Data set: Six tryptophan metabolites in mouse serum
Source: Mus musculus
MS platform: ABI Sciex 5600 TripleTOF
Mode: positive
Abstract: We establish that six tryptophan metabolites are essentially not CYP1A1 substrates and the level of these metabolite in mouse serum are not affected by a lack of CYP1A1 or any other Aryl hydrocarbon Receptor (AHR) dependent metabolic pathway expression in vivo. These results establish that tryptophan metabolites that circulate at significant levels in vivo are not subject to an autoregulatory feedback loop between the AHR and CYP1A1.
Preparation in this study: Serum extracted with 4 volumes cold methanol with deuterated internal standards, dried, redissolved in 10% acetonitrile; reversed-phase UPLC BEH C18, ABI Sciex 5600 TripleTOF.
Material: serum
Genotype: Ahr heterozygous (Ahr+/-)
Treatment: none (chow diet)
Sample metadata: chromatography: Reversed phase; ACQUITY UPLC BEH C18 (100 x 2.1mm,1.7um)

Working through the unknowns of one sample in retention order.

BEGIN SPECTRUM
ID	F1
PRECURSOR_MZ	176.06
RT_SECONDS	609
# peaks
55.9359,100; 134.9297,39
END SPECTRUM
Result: Reads as inorganic or metal-containing ion. This scan alone may not settle the call. Estimated probability 0.78.

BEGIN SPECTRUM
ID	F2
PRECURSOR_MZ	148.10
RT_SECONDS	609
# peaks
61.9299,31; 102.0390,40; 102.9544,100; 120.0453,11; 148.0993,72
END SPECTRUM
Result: Reads as inorganic or metal-containing ion. This scan alone may not settle the call. Estimated probability 0.78.

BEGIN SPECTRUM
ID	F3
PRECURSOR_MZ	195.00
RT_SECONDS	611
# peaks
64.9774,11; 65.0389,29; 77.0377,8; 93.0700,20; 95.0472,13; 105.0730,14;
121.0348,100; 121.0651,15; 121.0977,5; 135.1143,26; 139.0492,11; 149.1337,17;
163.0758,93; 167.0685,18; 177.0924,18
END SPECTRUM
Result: Unassigned.

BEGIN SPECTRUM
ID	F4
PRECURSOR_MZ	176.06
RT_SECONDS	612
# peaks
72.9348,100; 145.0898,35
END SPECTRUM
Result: Reads as inorganic or metal-containing ion. This scan alone may not settle the call. Estimated probability 0.78.

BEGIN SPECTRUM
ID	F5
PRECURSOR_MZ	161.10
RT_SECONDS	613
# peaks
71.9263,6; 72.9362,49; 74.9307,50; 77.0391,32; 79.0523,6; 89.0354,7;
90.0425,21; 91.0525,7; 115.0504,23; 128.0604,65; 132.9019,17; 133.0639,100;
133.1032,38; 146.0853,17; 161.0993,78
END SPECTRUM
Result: Reads as inorganic or metal-containing ion. This scan alone may not settle the call. Estimated probability 0.78.

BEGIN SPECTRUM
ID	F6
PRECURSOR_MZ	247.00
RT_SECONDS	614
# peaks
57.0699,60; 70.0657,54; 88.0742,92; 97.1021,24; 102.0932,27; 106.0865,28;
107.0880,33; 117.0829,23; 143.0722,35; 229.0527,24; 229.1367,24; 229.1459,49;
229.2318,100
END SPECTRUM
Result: No confident match or formula.

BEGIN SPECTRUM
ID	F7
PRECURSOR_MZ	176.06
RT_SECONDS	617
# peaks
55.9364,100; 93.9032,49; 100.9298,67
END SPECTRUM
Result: Reads as inorganic or metal-containing ion. This scan alone may not settle the call. Estimated probability 0.78.

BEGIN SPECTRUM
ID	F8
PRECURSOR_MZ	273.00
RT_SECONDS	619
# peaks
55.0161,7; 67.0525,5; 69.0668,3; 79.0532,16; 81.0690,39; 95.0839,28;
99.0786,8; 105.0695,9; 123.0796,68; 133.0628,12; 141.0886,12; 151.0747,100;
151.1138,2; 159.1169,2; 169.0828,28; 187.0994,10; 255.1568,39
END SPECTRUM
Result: Reads as inorganic or metal-containing ion. This scan alone may not settle the call. Estimated probability 0.78.

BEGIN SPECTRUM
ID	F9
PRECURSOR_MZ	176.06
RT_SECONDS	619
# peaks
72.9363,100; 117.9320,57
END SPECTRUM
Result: Reads as inorganic or metal-containing ion. This scan alone may not settle the call. Estimated probability 0.78.

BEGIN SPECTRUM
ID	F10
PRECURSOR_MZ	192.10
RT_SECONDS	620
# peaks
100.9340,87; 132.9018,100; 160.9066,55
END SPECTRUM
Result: Reads as inorganic or metal-containing ion. This scan alone may not settle the call. Estimated probability 0.78.

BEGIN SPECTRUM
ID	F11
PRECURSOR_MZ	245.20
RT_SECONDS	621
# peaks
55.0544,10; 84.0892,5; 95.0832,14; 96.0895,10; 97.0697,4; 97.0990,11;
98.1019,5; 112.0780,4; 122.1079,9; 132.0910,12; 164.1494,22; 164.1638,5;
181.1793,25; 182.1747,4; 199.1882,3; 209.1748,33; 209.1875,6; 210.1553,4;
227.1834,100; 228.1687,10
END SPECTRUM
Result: Reads as inorganic or metal-containing ion. This scan alone may not settle the call. Estimated probability 0.78.

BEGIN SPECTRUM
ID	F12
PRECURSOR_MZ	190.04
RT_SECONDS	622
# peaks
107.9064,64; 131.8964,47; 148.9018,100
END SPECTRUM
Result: Reads as inorganic or metal-containing ion. This scan alone may not settle the call. Estimated probability 0.78.

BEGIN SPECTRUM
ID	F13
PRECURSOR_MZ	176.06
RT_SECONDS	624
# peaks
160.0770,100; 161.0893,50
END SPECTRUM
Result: Reads as inorganic or metal-containing ion. This scan alone may not settle the call. Estimated probability 0.78.

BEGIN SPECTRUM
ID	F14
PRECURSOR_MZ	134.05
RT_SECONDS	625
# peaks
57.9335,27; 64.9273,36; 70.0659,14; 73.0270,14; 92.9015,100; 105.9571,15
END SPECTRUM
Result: Reads as inorganic or metal-containing ion. Estimated probability 0.80.

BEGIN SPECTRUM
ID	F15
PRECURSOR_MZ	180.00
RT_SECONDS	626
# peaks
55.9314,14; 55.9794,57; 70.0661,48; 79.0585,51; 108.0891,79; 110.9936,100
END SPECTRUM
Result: Reads as inorganic or metal-containing ion. This scan alone may not settle the call. Estimated probability 0.78.
